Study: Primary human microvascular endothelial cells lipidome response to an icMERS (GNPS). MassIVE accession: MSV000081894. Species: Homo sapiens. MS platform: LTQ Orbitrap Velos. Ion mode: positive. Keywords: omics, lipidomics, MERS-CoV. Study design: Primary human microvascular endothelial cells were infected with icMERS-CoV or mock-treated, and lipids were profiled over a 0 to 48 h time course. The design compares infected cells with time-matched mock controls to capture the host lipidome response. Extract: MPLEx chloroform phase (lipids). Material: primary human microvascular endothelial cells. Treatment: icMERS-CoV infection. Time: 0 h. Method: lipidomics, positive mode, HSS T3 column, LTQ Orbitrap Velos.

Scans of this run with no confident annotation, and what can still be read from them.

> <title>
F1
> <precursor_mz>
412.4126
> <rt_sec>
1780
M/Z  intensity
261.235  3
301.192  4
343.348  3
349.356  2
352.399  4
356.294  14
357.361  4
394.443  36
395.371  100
Ion formula probably C26H54NO2+. Some main peaks are unassigned, so the spectrum may be mixed.

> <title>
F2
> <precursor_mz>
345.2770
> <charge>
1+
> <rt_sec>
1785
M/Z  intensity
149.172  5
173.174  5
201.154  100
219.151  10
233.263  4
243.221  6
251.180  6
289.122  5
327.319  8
Composition C23H37O2+; not identified further. This scan alone may not settle the call.

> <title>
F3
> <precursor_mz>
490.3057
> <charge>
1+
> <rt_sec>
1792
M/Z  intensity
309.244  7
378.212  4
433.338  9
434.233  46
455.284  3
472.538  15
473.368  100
Ion formula probably C28H45NO4P+. This ion alone may not settle the call. Some main peaks are unassigned, so the spectrum may be mixed.
